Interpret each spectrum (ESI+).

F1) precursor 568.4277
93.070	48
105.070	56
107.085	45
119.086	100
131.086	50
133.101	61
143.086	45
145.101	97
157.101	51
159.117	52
Low-mass fragments fit 159.117 C12H15+, 157.101 C12H13+, 145.101 C11H13+, 143.086 C11H11+, 133.101 C10H13+, 131.086 C10H11+, 119.086 C9H11+, 107.085 C8H11+, 105.070 C8H9+, 93.070 C7H9+. Candidate ion formulas, none certain: C36H59NO2P+ (score 0.16, explains 100%). Retention 13.0 min.

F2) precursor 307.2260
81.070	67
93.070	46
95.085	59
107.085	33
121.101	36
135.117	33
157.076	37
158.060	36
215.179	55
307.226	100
Tentatively the lipid MG 16:3 (C19H32O4, [M+H-H2O]+). Estimated probability 0.57. Retention 11.1 min.
Peak formulas, by exact mass: 307.226 = C19H31O3+ precursor; 215.179 = C16H23+; 135.117 = C10H15+; 121.101 = C9H13+; 107.085 = C8H11+; 95.085 = C7H11+; 93.070 = C7H9+; 81.070 = C6H9+

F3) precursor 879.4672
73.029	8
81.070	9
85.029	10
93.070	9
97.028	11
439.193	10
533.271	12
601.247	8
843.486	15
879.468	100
Low-mass fragments fit 97.028 C5H5O2+, 93.070 C7H9+, 85.029 C4H5O2+, 81.070 C6H9+, 73.029 C3H5O2+. Retention 12.8 min.

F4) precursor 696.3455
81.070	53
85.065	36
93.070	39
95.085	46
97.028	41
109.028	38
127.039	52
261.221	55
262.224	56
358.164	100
Ion formula C31H54NO16+; adduct and structure open. This scan alone may not settle the call. Estimated probability 0.96. Retention 11.3 min.
Peak formulas, by exact mass: 358.164 = C20H24NO5+; 261.221 = C18H29O+; 127.039 = C6H7O3+; 109.028 = C6H5O2+; 97.028 = C5H5O2+; 95.085 = C7H11+; 93.070 = C7H9+; 85.065 = C5H9O+; 81.070 = C6H9+

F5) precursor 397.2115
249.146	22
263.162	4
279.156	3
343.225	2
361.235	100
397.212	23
Ion C20H35ClNaO4+, likely [M+Na]+ of C20H35ClO4; structure open. Estimated probability 0.81. Retention 12.7 min.
Peak formulas, by exact mass: 397.212 = C20H35ClNaO4+ precursor; 361.235 = C20H34NaO4+; 249.146 = C13H22NaO3+

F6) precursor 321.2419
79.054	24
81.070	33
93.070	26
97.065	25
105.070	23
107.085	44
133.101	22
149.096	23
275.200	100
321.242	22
Tentatively the lipid FA 18:4;O ethyl ester (C20H32O3, [M+H]+). Estimated probability 0.69. Retention 12.2 min.
Peak formulas, by exact mass: 321.242 = C20H33O3+ precursor; 275.200 = C18H27O2+; 149.096 = C10H13O+; 133.101 = C10H13+; 107.085 = C8H11+; 105.070 = C8H9+; 97.065 = C6H9O+; 93.070 = C7H9+; 81.070 = C6H9+; 79.054 = C6H7+

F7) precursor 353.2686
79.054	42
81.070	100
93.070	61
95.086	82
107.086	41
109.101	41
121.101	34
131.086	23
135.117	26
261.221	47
Tentatively the lipid MG 18:3 (C21H36O4, [M+H]+). Estimated probability 0.57. Retention 12.9 min.
Peak formulas, by exact mass: 261.221 = C18H29O+; 135.117 = C10H15+; 131.086 = C10H11+; 121.101 = C9H13+; 109.101 = C8H13+; 107.086 = C8H11+; 95.086 = C7H11+; 93.070 = C7H9+; 81.070 = C6H9+; 79.054 = C6H7+

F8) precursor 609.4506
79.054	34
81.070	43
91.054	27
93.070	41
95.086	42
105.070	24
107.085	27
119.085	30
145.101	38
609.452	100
Ion formula probably C39H61O5+. Estimated probability 0.74. Retention 13.1 min.
Peak formulas, by exact mass: 609.452 = C39H61O5+ precursor; 145.101 = C11H13+; 119.085 = C9H11+; 107.085 = C8H11+; 105.070 = C8H9+; 95.086 = C7H11+; 93.070 = C7H9+; 91.054 = C7H7+; 81.070 = C6H9+; 79.054 = C6H7+

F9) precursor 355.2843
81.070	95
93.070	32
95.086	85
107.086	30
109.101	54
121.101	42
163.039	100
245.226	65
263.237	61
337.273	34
Ion formula C21H39O4+; adduct and structure open. Estimated probability 1.00. Retention 11.7 min.
Peak formulas, by exact mass: 337.273 = C21H37O3+; 263.237 = C18H31O+; 245.226 = C18H29+; 121.101 = C9H13+; 109.101 = C8H13+; 107.086 = C8H11+; 95.086 = C7H11+; 93.070 = C7H9+; 81.070 = C6H9+

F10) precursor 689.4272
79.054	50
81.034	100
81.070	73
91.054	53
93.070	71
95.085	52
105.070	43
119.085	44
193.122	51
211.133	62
Ion formula probably C39H61O10+. This ion alone may not settle the call. Estimated probability 0.69. Retention 12.8 min.
Peak formulas, by exact mass: 211.133 = C12H19O3+; 193.122 = C12H17O2+; 119.085 = C9H11+; 105.070 = C8H9+; 95.085 = C7H11+; 93.070 = C7H9+; 91.054 = C7H7+; 81.070 = C6H9+; 81.034 = C5H5O+; 79.054 = C6H7+

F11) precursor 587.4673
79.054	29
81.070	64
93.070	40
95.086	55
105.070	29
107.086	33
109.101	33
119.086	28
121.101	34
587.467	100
Ion C37H63O5+, likely [M+H]+ of C37H62O5; structure open. Class: Glycerolipids. Estimated probability 0.88. Retention 12.8 min.
Peak formulas, by exact mass: 587.467 = C37H63O5+ precursor; 121.101 = C9H13+; 119.086 = C9H11+; 109.101 = C8H13+; 107.086 = C8H11+; 105.070 = C8H9+; 95.086 = C7H11+; 93.070 = C7H9+; 81.070 = C6H9+; 79.054 = C6H7+

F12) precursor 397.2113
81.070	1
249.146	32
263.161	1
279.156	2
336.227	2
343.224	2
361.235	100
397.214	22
Ion C20H35ClNaO4+, likely [M+Na]+ of C20H35ClO4; structure open. Estimated probability 0.81. Retention 12.3 min.
Peak formulas, by exact mass: 397.214 = C20H35ClNaO4+ precursor; 361.235 = C20H34NaO4+; 249.146 = C13H22NaO3+

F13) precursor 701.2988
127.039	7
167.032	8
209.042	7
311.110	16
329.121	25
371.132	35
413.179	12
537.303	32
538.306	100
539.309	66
Ion formula probably C31H50NaO16+. This scan alone may not settle the call. Retention 11.2 min.

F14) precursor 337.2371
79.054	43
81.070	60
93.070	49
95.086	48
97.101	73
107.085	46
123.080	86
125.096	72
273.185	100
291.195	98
Tentatively the lipid FA 18:4;O2 ethyl ester (C20H32O4, [M+H]+). Estimated probability 0.61. Retention 12.4 min.
Peak formulas, by exact mass: 291.195 = C18H27O3+; 273.185 = C18H25O2+; 125.096 = C8H13O+; 123.080 = C8H11O+; 107.085 = C8H11+; 97.101 = C7H13+; 95.086 = C7H11+; 93.070 = C7H9+; 81.070 = C6H9+; 79.054 = C6H7+

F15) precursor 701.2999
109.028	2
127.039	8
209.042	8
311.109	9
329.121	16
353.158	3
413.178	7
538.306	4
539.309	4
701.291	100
Low-mass fragments fit 127.039 C6H7O3+, 109.028 C6H5O2+. Retention 11.2 min.

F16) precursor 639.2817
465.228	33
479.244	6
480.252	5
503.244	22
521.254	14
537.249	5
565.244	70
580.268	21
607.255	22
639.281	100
Ion formula probably C36H39N4O7+. Estimated probability 0.61. Retention 12.7 min.
Peak formulas, by exact mass: 639.281 = C36H39N4O7+ precursor; 607.255 = C35H35N4O6+; 565.244 = C33H33N4O5+; 537.249 = C32H33N4O4+; 480.252 = C32H34NO3+

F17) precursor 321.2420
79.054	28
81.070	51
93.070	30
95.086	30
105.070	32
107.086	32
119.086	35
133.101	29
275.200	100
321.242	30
Tentatively the lipid FA 18:4;O ethyl ester (C20H32O3, [M+H]+). Estimated probability 0.69. Retention 12.5 min.
Peak formulas, by exact mass: 321.242 = C20H33O3+ precursor; 275.200 = C18H27O2+; 133.101 = C10H13+; 119.086 = C9H11+; 107.086 = C8H11+; 105.070 = C8H9+; 95.086 = C7H11+; 93.070 = C7H9+; 81.070 = C6H9+; 79.054 = C6H7+

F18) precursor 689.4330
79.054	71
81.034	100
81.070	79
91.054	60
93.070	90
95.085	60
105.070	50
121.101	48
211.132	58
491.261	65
Low-mass fragments fit 121.101 C9H13+, 105.070 C8H9+, 95.085 C7H11+, 93.070 C7H9+, 91.054 C7H7+, 81.070 C6H9+, 81.034 C5H5O+, 79.054 C6H7+. Retention 12.8 min.

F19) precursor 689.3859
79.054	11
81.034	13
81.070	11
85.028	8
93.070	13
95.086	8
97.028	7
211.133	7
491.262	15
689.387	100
Low-mass fragments fit 97.028 C5H5O2+, 95.086 C7H11+, 93.070 C7H9+, 85.028 C4H5O2+, 81.070 C6H9+, 81.034 C5H5O+, 79.054 C6H7+. Candidate ion formulas, none certain: C36H58NaO11+ (score 0.27, explains 100%). Retention 12.8 min.

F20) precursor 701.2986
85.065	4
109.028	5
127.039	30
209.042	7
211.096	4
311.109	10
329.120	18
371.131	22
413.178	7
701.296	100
Ion C31H50NaO16+, likely [M+Na]+ of C31H50O16; structure open. Estimated probability 0.88. Retention 11.4 min.
Peak formulas, by exact mass: 701.296 = C31H50NaO16+ precursor; 413.178 = C18H30NaO9+; 371.131 = C15H24NaO9+; 329.120 = C13H22NaO8+; 311.109 = C13H20NaO7+; 211.096 = C11H15O4+; 209.042 = C8H10NaO5+; 127.039 = C6H7O3+; 109.028 = C6H5O2+; 85.065 = C5H9O+

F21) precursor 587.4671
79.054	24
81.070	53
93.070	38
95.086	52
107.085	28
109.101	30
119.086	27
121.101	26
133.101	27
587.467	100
Ion C37H63O5+, likely [M+H]+ of C37H62O5; structure open. Class: Glycerolipids. Estimated probability 0.88. Retention 12.5 min.
Peak formulas, by exact mass: 587.467 = C37H63O5+ precursor; 133.101 = C10H13+; 121.101 = C9H13+; 119.086 = C9H11+; 109.101 = C8H13+; 107.085 = C8H11+; 95.086 = C7H11+; 93.070 = C7H9+; 81.070 = C6H9+; 79.054 = C6H7+

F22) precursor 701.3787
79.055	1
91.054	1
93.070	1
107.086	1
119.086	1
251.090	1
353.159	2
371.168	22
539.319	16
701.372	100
Low-mass fragments fit 119.086 C9H11+, 107.086 C8H11+, 91.054 C7H7+, 79.055 C6H7+. Candidate ion formulas, none certain: C41H53N2O8+ (score 0.15, explains 95%). Retention 11.8 min.

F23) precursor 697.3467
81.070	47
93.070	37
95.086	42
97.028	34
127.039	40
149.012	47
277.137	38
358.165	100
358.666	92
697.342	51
Ion formula C31H54NO16+; adduct and structure open. The selected precursor is its M+1 isotope peak. Estimated probability 0.92. Retention 11.3 min.

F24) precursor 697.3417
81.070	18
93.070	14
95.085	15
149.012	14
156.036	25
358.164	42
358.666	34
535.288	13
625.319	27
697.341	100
Precursor loses C6H10O5 to 535.288. Low-mass fragments fit 95.085 C7H11+, 93.070 C7H9+, 81.070 C6H9+. Retention 11.1 min.

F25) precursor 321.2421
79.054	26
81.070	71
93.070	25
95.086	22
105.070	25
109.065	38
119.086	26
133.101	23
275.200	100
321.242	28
Tentatively the lipid FA 18:4;O ethyl ester (C20H32O3, [M+H]+). Estimated probability 0.69. Retention 12.7 min.
Peak formulas, by exact mass: 321.242 = C20H33O3+ precursor; 275.200 = C18H27O2+; 133.101 = C10H13+; 119.086 = C9H11+; 109.065 = C7H9O+; 105.070 = C8H9+; 95.086 = C7H11+; 93.070 = C7H9+; 81.070 = C6H9+; 79.054 = C6H7+

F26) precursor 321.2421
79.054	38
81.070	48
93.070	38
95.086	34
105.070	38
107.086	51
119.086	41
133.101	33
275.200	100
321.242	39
Tentatively the lipid FA 18:4;O ethyl ester (C20H32O3, [M+H]+). Estimated probability 0.69. Retention 12.4 min.
Peak formulas, by exact mass: 321.242 = C20H33O3+ precursor; 275.200 = C18H27O2+; 133.101 = C10H13+; 119.086 = C9H11+; 107.086 = C8H11+; 105.070 = C8H9+; 95.086 = C7H11+; 93.070 = C7H9+; 81.070 = C6H9+; 79.054 = C6H7+

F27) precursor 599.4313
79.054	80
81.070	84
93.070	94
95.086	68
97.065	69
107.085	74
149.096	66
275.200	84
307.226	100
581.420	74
Precursor loses H2O to 581.420. Candidate ion formulas, none certain: C37H59O6+ (score 0.88, explains 100%). If C37H59O6+: assigned ions: 581.420 C37H57O5+, 307.226 C19H31O3+, 275.200 C18H27O2+, 149.096 C10H13O+, 107.085 C8H11+, 97.065 C6H9O+, 95.086 C7H11+, 93.070 C7H9+, 81.070 C6H9+, 79.054 C6H7+. Retention 13.1 min.

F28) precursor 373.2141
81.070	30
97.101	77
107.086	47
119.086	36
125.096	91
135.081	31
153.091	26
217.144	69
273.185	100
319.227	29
Low-mass fragments fit 135.081 C9H11O+, 125.096 C8H13O+, 119.086 C9H11+, 107.086 C8H11+, 97.101 C7H13+, 81.070 C6H9+. Candidate ion formulas, none certain: C19H34O5P+ (score 0.25, explains 95%); C18H33N2O4S+ (score 0.11, explains 95%). Retention 12.6 min.

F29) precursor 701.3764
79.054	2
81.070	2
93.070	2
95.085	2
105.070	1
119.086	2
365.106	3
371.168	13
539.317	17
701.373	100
Low-mass fragments fit 119.086 C9H11+, 105.070 C8H9+, 95.085 C7H11+, 93.070 C7H9+, 81.070 C6H9+, 79.054 C6H7+. Retention 11.6 min.

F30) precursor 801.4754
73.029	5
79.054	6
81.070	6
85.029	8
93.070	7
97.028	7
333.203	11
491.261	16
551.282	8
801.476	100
Ion C43H70NaO12+, likely [M+Na]+ of C43H70O12; structure open. Estimated probability 0.74. Retention 13.1 min.
Peak formulas, by exact mass: 801.476 = C43H70NaO12+ precursor; 551.282 = C27H44NaO10+; 491.261 = C25H40NaO8+; 333.203 = C18H30NaO4+; 97.028 = C5H5O2+; 93.070 = C7H9+; 85.029 = C4H5O2+; 81.070 = C6H9+; 79.054 = C6H7+; 73.029 = C3H5O2+

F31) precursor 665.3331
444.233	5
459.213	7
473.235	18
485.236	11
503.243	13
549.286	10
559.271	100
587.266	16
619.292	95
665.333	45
Ion C39H45N4O6+, likely [M+H]+ of C39H44N4O6; structure open. Class: Tetrapyrroles and derivatives. Estimated probability 0.86. Retention 12.6 min.
Peak formulas, by exact mass: 665.333 = C39H45N4O6+ precursor; 619.292 = C37H39N4O5+; 587.266 = C36H35N4O4+; 559.271 = C35H35N4O3+; 549.286 = C34H37N4O3+; 485.236 = C34H31NO2+•; 473.235 = C31H29N4O+; 444.233 = C32H30NO+

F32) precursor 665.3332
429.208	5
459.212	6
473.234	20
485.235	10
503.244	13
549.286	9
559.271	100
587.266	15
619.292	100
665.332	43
Ion C39H45N4O6+, likely [M+H]+ of C39H44N4O6; structure open. Class: Tetrapyrroles and derivatives. Estimated probability 0.85. Retention 12.8 min.
Peak formulas, by exact mass: 665.332 = C39H45N4O6+ precursor; 619.292 = C37H39N4O5+; 587.266 = C36H35N4O4+; 559.271 = C35H35N4O3+; 549.286 = C34H37N4O3+; 485.235 = C32H29N4O+; 473.234 = C31H29N4O+; 459.212 = C36H27+; 429.208 = C29H25N4+

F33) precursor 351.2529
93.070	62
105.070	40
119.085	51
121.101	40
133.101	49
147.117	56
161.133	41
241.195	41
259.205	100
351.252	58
Ion C21H35O4+, likely [M+H]+ of C21H34O4; structure open. Estimated probability 0.93. Retention 11.3 min.
Peak formulas, by exact mass: 351.252 = C21H35O4+ precursor; 259.205 = C18H27O+; 241.195 = C18H25+; 161.133 = C12H17+; 147.117 = C11H15+; 133.101 = C10H13+; 121.101 = C9H13+; 119.085 = C9H11+; 105.070 = C8H9+; 93.070 = C7H9+

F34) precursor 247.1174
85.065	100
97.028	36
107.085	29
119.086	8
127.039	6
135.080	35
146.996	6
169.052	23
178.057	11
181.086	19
Precursor loses C6H10O5 to 85.065. Low-mass fragments fit 127.039 C6H7O3+, 107.085 C8H11+, 97.028 C5H5O2+, 85.065 C5H9O+. Candidate ion formulas, none certain: C11H19O6+ (score 0.47, explains 60%). Retention 11.2 min.

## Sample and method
Species: Solanum lycopersicum
Mass spectrometer: Q Exactive
Preparation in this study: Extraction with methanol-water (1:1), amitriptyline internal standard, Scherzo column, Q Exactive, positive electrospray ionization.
Sample: material: Seedling; method: Scherzo column, positive ESI, Q Exactive; extract: methanol-water (1:1); time: 3 days post planting
Dataset: Tomato Endophyte Positive Mode
Keywords: Tomato, Endophyte
